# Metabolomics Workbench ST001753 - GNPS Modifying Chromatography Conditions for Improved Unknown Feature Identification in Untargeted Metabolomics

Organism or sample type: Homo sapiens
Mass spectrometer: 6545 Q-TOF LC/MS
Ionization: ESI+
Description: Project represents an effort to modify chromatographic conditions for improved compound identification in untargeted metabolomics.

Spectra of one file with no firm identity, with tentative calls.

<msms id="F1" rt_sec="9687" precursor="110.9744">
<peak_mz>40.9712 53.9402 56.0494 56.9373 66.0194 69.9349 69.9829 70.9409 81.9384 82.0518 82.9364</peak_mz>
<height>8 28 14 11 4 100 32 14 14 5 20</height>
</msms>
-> Likely inorganic or metal-containing ion.

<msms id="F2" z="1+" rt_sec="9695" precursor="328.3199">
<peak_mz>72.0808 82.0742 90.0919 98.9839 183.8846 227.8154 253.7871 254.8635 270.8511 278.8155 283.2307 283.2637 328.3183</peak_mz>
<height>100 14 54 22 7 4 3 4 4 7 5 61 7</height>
<annotation>"C4H10N+" "" "C4H12NO+" "" "" "" "" "" "" "" "" "C18H35O2+ loss of C2H7N" "precursor"</annotation>
</msms>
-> Ion formula probably C20H42NO2+. The call may need more than this one scan.
Possible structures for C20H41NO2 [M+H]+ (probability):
- 1-(dimethylamino)ethyl hexadecanoate, CCCCCCCCCCCCCCCC(=O)OC(C)N(C)C (0.13)
- 2-(dimethylamino)ethyl hexadecanoate, CCCCCCCCCCCCCCCC(=O)OCCN(C)C (0.10)
- other (0.77)

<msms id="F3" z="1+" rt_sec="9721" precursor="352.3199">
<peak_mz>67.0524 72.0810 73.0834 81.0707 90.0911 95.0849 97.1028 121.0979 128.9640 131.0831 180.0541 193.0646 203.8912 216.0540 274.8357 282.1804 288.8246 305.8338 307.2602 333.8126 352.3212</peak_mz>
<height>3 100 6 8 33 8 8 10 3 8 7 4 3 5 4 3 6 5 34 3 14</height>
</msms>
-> Low-mass fragments fit 95.0849 C7H11+, 90.0911 C4H12NO+, 72.0810 C4H10N+.

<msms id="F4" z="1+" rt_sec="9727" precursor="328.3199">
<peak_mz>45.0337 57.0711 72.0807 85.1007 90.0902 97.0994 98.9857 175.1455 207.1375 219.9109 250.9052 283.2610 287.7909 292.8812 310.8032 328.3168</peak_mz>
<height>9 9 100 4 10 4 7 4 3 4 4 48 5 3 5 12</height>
<annotation>"C2H5O+" "" "C4H10N+" "C6H13+" "" "" "" "" "" "" "" "" "" "" "" "precursor"</annotation>
</msms>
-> Ion formula probably C20H42NO2+. The call may need more than this one scan.
Possible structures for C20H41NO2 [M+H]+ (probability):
- 1-(dimethylamino)ethyl hexadecanoate, CCCCCCCCCCCCCCCC(=O)OC(C)N(C)C (0.12)
- 2-(dimethylamino)ethyl hexadecanoate, CCCCCCCCCCCCCCCC(=O)OCCN(C)C (0.09)
- other (0.79)

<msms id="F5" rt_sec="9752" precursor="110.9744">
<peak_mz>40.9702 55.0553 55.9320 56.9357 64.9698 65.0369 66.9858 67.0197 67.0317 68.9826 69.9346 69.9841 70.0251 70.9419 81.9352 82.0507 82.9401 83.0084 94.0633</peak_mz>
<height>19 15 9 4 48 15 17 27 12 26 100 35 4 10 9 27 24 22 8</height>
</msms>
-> Likely inorganic or metal-containing ion.

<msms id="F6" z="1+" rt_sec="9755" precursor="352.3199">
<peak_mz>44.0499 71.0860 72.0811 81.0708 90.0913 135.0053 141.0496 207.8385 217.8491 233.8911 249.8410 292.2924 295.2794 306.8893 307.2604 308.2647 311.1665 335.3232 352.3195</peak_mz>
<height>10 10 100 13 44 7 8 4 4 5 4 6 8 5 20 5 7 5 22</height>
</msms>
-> Candidate ion formulas, none certain: C22H42NO2+ (37% of fragment height). The first would be C22H41NO2 as [M+H]+. Assuming C22H42NO2+: fragments: 90.0913 C4H12NO+, 72.0811 C4H10N+, 71.0860 C5H11+, 44.0499 C2H6N+.

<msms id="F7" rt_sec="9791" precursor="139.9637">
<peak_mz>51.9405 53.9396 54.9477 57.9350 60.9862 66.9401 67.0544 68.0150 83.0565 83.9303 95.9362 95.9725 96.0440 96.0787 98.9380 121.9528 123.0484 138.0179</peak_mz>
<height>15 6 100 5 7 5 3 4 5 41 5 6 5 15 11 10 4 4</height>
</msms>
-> Likely inorganic or metal-containing ion.

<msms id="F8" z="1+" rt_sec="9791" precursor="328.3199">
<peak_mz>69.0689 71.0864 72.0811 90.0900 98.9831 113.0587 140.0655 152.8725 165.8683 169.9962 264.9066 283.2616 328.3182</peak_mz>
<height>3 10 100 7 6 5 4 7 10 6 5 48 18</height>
<annotation>"" "C5H11+" "C4H10N+" "" "" "C6H9O2+" "" "" "" "" "" "C18H35O2+ loss of C2H7N" "precursor"</annotation>
</msms>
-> Ion formula probably C20H42NO2+. The call may need more than this one scan.
Possible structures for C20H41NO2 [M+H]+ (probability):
- 1-(dimethylamino)ethyl hexadecanoate, CCCCCCCCCCCCCCCC(=O)OC(C)N(C)C (0.12)
- 2-(dimethylamino)ethyl hexadecanoate, CCCCCCCCCCCCCCCC(=O)OCCN(C)C (0.09)
- other (0.79)

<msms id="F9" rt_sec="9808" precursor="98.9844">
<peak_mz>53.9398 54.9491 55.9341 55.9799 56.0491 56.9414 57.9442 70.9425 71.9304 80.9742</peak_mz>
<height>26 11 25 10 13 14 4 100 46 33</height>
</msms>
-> Likely inorganic or metal-containing ion.

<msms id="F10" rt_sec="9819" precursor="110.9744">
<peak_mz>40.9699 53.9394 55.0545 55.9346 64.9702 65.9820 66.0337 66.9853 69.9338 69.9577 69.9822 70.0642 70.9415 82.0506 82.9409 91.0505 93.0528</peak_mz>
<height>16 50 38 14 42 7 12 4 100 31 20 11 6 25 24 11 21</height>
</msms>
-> Likely inorganic or metal-containing ion.

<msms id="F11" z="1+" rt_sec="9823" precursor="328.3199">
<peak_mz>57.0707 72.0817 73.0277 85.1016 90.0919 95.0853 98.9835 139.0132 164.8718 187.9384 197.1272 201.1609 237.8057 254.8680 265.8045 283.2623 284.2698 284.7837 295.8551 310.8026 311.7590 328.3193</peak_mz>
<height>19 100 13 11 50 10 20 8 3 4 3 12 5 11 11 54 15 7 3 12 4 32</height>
<annotation>"C4H9+" "" "C3H5O2+" "C6H13+" "C4H12NO+" "C7H11+" "" "" "" "" "" "" "" "" "" "C18H35O2+ loss of C2H7N" "" "" "" "" "" "precursor"</annotation>
</msms>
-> Ion formula probably C20H42NO2+. The call may need more than this one scan.
Possible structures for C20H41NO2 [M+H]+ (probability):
- 1-(dimethylamino)ethyl hexadecanoate, CCCCCCCCCCCCCCCC(=O)OC(C)N(C)C (0.12)
- 2-(dimethylamino)ethyl hexadecanoate, CCCCCCCCCCCCCCCC(=O)OCCN(C)C (0.09)
- other (0.79)

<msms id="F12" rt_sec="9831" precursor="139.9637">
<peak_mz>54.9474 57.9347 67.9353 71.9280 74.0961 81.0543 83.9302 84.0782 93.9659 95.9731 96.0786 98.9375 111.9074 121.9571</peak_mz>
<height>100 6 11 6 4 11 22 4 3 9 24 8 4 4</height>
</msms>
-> Likely inorganic or metal-containing ion.

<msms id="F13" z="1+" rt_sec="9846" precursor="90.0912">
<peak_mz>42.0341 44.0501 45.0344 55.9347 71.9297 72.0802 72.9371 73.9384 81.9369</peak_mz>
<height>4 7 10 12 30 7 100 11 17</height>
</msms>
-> The ion is C4H12NO+. Much of the strong signal is not assigned to this ion.

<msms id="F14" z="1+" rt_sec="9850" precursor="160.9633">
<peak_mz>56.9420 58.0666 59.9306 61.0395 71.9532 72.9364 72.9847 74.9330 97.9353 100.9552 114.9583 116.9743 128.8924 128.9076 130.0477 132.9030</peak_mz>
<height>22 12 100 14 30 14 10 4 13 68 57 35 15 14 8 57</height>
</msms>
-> Likely inorganic or metal-containing ion.

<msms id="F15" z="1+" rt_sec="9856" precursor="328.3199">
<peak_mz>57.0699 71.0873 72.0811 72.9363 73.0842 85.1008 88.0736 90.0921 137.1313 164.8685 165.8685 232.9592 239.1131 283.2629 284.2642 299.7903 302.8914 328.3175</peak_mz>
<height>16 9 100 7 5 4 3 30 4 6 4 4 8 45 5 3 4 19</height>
<annotation>"C4H9+" "" "C4H10N+" "" "" "" "" "C4H12NO+" "" "" "" "" "" "C18H35O2+ loss of C2H7N" "" "" "" "precursor"</annotation>
</msms>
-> Ion formula probably C20H42NO2+. The call may need more than this one scan.
Possible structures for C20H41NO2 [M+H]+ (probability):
- 1-(dimethylamino)ethyl hexadecanoate, CCCCCCCCCCCCCCCC(=O)OC(C)N(C)C (0.12)
- 2-(dimethylamino)ethyl hexadecanoate, CCCCCCCCCCCCCCCC(=O)OCCN(C)C (0.09)
- other (0.79)

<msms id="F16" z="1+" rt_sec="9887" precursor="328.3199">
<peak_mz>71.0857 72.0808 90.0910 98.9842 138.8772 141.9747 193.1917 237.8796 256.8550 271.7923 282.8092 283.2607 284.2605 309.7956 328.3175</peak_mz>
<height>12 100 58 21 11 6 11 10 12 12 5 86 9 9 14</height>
<annotation>"C5H11+" "C4H10N+" "C4H12NO+" "" "" "" "" "" "" "" "" "" "" "" "precursor"</annotation>
</msms>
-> Ion C20H42NO2+, likely [M+H]+ of C20H41NO2; structure open. Likely class: Fatty Acyls. A better scan would help confirm this.
Possible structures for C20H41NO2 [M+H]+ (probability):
- 2-(dimethylamino)ethyl hexadecanoate, CCCCCCCCCCCCCCCC(=O)OCCN(C)C (0.15)
- 1-(dimethylamino)ethyl hexadecanoate, CCCCCCCCCCCCCCCC(=O)OC(C)N(C)C (0.08)
- other (0.77)

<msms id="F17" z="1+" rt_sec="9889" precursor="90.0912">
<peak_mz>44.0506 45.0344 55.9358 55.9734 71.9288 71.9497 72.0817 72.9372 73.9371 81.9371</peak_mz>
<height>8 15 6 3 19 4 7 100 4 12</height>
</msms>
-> Ion formula probably C4H12NO+. The call may need more than this one scan. Much of the strong signal is not assigned to this ion.

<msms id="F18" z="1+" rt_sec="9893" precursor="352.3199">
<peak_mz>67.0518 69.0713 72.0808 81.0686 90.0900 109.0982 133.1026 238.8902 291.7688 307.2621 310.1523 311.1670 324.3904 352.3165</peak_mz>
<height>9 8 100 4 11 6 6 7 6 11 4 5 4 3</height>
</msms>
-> Candidate ion formulas, none certain: C22H42NO2+ (28% of fragment height). Mass differences fit C2H7N to 307.2621. Low-mass fragments fit 72.0808 C4H10N+.

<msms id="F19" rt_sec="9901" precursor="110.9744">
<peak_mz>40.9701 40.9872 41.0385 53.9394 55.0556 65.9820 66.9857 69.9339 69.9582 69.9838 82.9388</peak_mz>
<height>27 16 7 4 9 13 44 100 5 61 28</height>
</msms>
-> Likely inorganic or metal-containing ion.
